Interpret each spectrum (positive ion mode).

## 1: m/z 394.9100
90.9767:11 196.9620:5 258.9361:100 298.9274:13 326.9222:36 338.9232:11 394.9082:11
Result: Likely inorganic or metal-containing ion. Retention 0.6 min.

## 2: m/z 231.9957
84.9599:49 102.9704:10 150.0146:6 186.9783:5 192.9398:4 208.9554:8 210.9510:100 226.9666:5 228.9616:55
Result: Likely inorganic or metal-containing ion. Retention 4.7 min.

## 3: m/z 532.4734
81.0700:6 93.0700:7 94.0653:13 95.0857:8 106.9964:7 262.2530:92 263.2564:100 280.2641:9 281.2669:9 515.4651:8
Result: Best ion formula, uncertain: C34H62NO3+. Retention 6.5 min.
Annotated peaks: 81.0700 = C6H9+ | 93.0700 = C7H9+ | 94.0653 = C6H8N+ | 95.0857 = C7H11+ | 262.2530 = C18H32N+ | 280.2641 = C18H34NO+

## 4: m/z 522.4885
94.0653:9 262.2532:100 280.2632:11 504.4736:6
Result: Tentatively the lipid Cer 33:2;O2 (C33H63NO3, [M+H]+). Retention 7.1 min.
Annotated peaks: 94.0653 = C6H8N+ | 262.2532 = C18H32N+ | 280.2632 = C18H34NO+

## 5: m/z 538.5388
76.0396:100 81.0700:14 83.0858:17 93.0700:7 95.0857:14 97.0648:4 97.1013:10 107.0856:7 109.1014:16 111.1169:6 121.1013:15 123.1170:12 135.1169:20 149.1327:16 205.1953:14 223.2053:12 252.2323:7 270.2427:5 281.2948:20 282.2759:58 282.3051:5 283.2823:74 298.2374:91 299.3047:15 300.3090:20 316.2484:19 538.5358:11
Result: Ion formula C34H69N2O2+; adduct and structure open. What was isolated is the M+1 isotope of that ion. Retention 6.0 min.

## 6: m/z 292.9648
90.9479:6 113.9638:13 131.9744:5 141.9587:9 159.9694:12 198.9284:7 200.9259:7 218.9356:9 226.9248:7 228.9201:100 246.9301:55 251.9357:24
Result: Likely inorganic or metal-containing ion. Retention 8.2 min.

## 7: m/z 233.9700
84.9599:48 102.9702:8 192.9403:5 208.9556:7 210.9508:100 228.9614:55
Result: Likely inorganic or metal-containing ion. Retention 0.7 min.

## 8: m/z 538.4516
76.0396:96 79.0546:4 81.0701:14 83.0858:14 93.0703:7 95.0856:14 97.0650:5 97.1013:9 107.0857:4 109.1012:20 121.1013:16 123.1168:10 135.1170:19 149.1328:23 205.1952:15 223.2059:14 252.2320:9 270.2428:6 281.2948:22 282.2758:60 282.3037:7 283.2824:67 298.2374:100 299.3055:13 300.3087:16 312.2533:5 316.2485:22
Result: Unassigned. Retention 6.0 min.

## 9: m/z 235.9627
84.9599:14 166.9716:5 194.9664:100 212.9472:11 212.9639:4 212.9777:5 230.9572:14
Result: Likely inorganic or metal-containing ion. Retention 4.3 min.

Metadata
Mass spectrometer: Q-Exactive
Run type: blank
Title: Pseudonitzschia Metabolomes
